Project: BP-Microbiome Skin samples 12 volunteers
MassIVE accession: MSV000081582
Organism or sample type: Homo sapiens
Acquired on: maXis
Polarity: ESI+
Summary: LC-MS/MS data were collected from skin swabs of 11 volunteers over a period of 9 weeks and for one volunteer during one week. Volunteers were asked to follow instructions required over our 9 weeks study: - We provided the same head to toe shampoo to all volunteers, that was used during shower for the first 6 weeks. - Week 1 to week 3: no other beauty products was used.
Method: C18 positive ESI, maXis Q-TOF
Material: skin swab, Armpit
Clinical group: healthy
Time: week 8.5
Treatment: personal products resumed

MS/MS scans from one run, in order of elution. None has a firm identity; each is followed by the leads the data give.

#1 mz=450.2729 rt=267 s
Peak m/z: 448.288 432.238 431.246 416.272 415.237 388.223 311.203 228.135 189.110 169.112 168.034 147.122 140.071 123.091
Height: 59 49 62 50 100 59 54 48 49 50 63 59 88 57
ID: Precursor loses H2O + NH3 to 415.237. Ion formula probably C21H40NO9+. This scan alone may not settle the call. Much of the strong signal is not assigned to this ion.

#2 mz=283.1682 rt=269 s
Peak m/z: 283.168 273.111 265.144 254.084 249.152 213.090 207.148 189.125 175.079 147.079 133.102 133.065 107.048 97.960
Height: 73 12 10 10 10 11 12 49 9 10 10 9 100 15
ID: Peaks explained: 213.090 C14H13O2+, 133.102 C10H13+, 107.048 C7H7O+. Ion formula probably C19H23O2+. Estimated probability 0.58.

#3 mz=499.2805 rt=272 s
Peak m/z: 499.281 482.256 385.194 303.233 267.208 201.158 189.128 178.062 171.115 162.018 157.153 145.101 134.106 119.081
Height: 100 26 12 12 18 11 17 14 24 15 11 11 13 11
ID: Precursor loses NH3 to 482.256. Tentatively Leukotriene D-3, CCCCCCCCC=CC=CC=CC(SCC(N)C(=O)NCC(=O)O)C(O)CCCC(=O)O or a related isomer (C25H42N2O6S, [M+H]+). This scan alone may not settle the call. Estimated probability 0.66.
Structure candidates for C25H42N2O6S [M+H]+, most likely first: Leukotriene D-3, CCCCCCCCC=CC=CC=CC(SCC(N)C(=O)NCC(=O)O)C(O)CCCC(=O)O, p=66%; none of these, p=34%

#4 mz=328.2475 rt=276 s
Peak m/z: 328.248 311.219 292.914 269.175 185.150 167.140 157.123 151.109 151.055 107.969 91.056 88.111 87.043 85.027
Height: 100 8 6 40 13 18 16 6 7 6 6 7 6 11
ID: Precursor loses NH3 to 311.219, C3H9N to 269.175. Peaks explained: 311.219 C18H31O4+, 269.175 C15H25O4+, 157.123 C9H17O2+, 88.111 C5H14N+, 87.043 C4H7O2+, 85.027 C4H5O2+. A weak lead: CAR 11:1, C18H33NO4, [M+H]+.

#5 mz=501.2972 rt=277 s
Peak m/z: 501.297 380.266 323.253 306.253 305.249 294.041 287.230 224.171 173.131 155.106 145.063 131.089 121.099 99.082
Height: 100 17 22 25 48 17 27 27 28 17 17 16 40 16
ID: By mass alone: 99.082 C6H11O+. No formula scored well. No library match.

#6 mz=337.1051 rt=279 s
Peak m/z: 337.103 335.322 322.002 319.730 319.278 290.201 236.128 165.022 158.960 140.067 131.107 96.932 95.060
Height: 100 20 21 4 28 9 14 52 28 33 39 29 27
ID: Ion formula probably C18H18NaO5+. This ion alone may not settle the call. Much of the strong signal is not assigned to this ion.

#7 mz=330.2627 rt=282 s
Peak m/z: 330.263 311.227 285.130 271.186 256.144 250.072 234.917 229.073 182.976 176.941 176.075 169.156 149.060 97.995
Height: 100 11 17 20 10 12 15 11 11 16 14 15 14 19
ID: Ion formula probably C18H36NO4+. This scan alone may not settle the call. Much of the strong signal is not assigned to this ion.

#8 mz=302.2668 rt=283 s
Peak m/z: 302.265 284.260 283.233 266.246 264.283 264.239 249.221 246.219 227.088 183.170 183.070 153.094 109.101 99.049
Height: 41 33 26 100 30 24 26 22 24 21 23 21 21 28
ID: Precursor loses 2 H2O to 266.246. Ion formula C17H36NO3+; adduct and structure open. This scan alone may not settle the call. Much of the strong signal is not assigned to this ion.

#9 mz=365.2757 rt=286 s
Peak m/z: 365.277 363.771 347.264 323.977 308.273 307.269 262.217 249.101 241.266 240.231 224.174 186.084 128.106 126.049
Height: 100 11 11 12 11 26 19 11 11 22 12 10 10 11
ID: Precursor loses H2O to 347.264. Ion formula probably C19H38N2NaO3+. This scan alone may not settle the call.

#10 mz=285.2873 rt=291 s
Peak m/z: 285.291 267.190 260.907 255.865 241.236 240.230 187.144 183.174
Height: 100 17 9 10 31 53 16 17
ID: Precursor loses C2H7N to 240.230. Ion formula C17H37N2O+; adduct and structure open. This scan alone may not settle the call.

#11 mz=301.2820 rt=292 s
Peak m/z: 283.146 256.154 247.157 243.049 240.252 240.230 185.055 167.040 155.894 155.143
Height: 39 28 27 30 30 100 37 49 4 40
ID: Ion formula probably C17H37N2O2+. This scan alone may not settle the call. Much of the strong signal is not assigned to this ion.

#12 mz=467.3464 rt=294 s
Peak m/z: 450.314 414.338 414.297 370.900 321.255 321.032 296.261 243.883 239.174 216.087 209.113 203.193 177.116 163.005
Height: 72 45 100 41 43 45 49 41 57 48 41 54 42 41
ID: Ion formula C26H47N2O5+; adduct and structure open. This scan alone may not settle the call.

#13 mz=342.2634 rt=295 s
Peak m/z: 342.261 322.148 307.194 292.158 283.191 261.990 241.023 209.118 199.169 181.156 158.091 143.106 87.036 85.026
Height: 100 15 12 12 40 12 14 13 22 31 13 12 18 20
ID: Precursor loses C3H9N to 283.191. Peaks explained: 283.191 C16H27O4+, 199.169 C12H23O2+, 143.106 C8H15O2+. Ion formula probably C19H36NO4+. Much of the strong signal is not assigned to this ion.

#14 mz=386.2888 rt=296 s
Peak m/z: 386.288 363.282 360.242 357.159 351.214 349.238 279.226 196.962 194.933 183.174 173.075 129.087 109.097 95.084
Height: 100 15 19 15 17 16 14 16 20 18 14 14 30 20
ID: Ion formula probably C21H40NO5+. This scan alone may not settle the call. Much of the strong signal is not assigned to this ion.

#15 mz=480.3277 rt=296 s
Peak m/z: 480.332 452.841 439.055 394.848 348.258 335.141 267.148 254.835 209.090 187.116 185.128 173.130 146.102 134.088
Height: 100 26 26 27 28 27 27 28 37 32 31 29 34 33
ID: No formula scored well. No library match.

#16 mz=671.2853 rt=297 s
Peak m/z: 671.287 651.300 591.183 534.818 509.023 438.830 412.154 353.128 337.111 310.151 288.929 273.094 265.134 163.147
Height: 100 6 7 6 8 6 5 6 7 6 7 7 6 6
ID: Ion formula probably C30H48NaO15+. This ion alone may not settle the call.

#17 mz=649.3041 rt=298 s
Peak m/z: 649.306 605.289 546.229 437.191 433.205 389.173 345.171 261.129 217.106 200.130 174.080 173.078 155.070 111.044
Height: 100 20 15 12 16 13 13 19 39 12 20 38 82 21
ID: Ion formula probably C30H49O15+. This ion alone may not settle the call.

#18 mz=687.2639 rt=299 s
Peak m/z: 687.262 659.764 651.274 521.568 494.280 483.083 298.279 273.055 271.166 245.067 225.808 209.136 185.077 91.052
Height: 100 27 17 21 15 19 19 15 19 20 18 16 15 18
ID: Ion formula probably C30H48KO15+. This ion alone may not settle the call.

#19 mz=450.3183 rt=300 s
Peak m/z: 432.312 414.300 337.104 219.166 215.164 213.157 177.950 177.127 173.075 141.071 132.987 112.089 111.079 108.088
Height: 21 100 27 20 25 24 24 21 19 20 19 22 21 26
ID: Ion formula C26H44NO5+; adduct and structure open. This scan alone may not settle the call. Much of the strong signal is not assigned to this ion.

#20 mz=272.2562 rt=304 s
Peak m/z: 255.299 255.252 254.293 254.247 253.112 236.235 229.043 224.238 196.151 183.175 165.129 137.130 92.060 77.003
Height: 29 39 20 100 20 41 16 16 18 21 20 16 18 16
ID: Precursor loses H2O to 254.247, 2 H2O to 236.235. Ion formula C16H34NO2+; adduct and structure open. This scan alone may not settle the call.

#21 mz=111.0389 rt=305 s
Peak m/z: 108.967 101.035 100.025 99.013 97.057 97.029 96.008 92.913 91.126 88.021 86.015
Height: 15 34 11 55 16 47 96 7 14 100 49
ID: No formula scored well. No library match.

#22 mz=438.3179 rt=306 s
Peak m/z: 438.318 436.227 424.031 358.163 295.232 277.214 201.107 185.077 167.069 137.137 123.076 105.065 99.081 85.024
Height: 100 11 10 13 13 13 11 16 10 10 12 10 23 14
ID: By mass alone: 99.081 C6H11O+. No formula scored well. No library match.

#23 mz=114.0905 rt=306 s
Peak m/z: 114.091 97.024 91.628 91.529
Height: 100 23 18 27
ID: Ion formula C6H12NO+; adduct and structure open. This scan alone may not settle the call.

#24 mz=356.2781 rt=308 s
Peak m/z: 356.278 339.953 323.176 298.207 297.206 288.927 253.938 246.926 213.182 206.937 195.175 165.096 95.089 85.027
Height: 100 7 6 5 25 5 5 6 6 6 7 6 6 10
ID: Precursor loses C3H9N to 297.206. Ion formula probably C20H38NO4+. This scan alone may not settle the call.

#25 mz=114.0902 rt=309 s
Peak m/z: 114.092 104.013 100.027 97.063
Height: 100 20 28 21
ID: Precursor loses NH3 to 97.063. Ion formula C6H12NO+; adduct and structure open. This scan alone may not settle the call.

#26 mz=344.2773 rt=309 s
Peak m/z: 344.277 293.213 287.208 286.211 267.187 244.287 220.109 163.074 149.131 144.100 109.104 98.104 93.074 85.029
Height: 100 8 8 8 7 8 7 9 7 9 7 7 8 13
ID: Ion formula C19H38NO4+; adduct and structure open. This scan alone may not settle the call.

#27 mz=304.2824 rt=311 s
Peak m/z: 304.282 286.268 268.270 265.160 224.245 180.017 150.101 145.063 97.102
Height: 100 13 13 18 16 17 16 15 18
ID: Ion formula probably C17H38NO3+. This scan alone may not settle the call.

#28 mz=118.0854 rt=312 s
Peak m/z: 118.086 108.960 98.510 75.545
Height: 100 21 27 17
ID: Ion formula probably C5H12NO2+. This scan alone may not settle the call.

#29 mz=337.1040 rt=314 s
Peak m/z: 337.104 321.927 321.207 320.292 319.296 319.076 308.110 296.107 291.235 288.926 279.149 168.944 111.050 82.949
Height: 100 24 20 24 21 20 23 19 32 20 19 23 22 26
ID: Ion formula probably C18H18NaO5+. This ion alone may not settle the call. Much of the strong signal is not assigned to this ion.
